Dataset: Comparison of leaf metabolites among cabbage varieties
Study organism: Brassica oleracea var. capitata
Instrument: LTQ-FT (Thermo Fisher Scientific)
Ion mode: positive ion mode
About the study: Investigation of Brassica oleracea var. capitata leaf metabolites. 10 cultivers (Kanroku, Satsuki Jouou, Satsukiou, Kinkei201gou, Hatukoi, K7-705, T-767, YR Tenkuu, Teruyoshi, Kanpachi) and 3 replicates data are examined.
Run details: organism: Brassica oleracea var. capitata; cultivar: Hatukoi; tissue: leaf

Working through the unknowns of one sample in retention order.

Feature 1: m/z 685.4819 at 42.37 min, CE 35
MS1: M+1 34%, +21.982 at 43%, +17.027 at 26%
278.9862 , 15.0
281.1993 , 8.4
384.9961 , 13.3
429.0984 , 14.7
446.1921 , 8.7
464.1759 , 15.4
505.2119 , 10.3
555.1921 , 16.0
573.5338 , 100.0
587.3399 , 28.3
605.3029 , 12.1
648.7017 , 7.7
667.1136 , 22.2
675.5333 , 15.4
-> Best ion formula, uncertain: C38H70O8P+. This scan alone may not settle the call. Much of the strong signal is not assigned to this ion.

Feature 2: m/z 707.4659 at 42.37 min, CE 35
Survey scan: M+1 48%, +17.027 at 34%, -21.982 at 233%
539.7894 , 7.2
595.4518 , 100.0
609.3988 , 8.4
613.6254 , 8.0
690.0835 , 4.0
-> Best ion formula, uncertain: C38H69NaO8P+. This ion alone may not settle the call.

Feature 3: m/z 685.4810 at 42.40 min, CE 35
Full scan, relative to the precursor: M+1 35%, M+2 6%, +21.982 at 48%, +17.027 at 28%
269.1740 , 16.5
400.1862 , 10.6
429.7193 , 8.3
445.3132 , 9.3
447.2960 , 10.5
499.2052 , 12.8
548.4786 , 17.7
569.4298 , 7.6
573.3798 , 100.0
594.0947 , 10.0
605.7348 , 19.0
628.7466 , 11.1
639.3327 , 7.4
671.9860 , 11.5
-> Best ion formula, uncertain: C38H70O8P+. This scan alone may not settle the call. Much of the strong signal is not assigned to this ion.

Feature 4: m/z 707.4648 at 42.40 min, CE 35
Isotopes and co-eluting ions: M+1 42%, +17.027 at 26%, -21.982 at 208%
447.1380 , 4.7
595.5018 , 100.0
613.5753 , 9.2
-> Best ion formula, uncertain: C38H69NaO8P+. This ion alone may not settle the call. Much of the strong signal is not assigned to this ion.

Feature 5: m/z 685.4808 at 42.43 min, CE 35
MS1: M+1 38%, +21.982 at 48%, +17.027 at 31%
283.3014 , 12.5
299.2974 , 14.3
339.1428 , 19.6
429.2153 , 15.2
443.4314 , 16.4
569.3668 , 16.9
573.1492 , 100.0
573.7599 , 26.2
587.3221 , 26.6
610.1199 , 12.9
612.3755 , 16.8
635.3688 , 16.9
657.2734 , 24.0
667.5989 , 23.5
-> Best ion formula, uncertain: C38H70O8P+. This scan alone may not settle the call. Much of the strong signal is not assigned to this ion.

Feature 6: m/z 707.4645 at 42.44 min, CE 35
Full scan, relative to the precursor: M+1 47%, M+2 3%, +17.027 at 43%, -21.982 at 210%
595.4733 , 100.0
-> Best ion formula, uncertain: C38H69NaO8P+. This ion alone may not settle the call.

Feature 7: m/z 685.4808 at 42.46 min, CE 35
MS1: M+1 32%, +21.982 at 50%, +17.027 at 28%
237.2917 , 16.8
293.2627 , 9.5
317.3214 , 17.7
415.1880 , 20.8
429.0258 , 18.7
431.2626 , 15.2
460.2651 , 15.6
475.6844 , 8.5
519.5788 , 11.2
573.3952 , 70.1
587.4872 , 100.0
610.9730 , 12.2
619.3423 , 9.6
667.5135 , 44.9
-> Best ion formula, uncertain: C38H70O8P+. This scan alone may not settle the call.

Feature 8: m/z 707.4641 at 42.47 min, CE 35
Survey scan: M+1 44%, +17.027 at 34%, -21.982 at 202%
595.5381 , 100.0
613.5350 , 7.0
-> Best ion formula, uncertain: C38H69NaO8P+. This ion alone may not settle the call. Much of the strong signal is not assigned to this ion.

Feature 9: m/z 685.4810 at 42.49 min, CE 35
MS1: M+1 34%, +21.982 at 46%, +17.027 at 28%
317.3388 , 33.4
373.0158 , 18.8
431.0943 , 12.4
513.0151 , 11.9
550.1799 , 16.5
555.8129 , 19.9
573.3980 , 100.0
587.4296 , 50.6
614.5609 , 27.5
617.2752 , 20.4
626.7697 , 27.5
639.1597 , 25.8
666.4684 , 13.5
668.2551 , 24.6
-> Best ion formula, uncertain: C38H70O8P+. This scan alone may not settle the call. Much of the strong signal is not assigned to this ion.

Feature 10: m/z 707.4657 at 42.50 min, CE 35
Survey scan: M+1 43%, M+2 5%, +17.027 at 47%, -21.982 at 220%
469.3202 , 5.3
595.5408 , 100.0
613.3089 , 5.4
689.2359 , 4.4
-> Best ion formula, uncertain: C38H69NaO8P+. This ion alone may not settle the call. Much of the strong signal is not assigned to this ion.

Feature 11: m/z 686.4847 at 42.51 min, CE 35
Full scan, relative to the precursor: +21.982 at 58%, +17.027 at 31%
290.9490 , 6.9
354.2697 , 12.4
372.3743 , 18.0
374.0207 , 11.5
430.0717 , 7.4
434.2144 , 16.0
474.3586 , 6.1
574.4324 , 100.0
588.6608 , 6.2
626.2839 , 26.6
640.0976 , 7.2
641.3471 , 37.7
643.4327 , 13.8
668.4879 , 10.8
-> Tentatively the lipid PA 35:3 (C38H69O8P, [M+H]+). The selected precursor is its M+1 isotope peak.

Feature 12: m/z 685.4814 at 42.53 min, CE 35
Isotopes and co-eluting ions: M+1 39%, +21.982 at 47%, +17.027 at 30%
230.0237 , 13.7
275.0417 , 6.4
349.1965 , 9.9
359.3696 , 12.8 [C26H47+]
401.0851 , 22.5
467.1526 , 5.9
476.2321 , 13.3
503.4004 , 6.2
573.4486 , 100.0
587.3870 , 67.5 [C35H56O5P+]
605.9294 , 9.0
625.5413 , 12.0
627.9498 , 10.7
667.5897 , 29.9
-> Tentatively the lipid PA 35:3 (C38H69O8P, [M+H]+). This scan alone may not settle the call.

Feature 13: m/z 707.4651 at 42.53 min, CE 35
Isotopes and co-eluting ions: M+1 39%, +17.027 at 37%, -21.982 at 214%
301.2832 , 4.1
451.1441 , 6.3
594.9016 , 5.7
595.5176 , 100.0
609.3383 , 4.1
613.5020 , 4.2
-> Best ion formula, uncertain: C38H69NaO8P+. This ion alone may not settle the call. Much of the strong signal is not assigned to this ion.

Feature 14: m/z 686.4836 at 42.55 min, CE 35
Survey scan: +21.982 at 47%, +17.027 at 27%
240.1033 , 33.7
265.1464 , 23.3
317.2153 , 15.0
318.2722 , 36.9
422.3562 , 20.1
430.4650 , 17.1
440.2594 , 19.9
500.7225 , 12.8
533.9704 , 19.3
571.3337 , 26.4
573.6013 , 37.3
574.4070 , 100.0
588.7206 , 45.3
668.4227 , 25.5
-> Best ion formula, uncertain: C38H70O8P+. The selected precursor is its M+1 isotope peak.

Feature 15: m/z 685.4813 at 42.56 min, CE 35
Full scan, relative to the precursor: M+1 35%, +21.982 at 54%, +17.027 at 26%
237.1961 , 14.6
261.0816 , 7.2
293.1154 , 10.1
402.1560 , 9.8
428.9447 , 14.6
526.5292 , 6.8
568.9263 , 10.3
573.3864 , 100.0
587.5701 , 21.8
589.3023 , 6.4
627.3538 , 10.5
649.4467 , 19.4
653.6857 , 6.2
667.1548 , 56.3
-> Best ion formula, uncertain: C38H70O8P+. This scan alone may not settle the call. Much of the strong signal is not assigned to this ion.
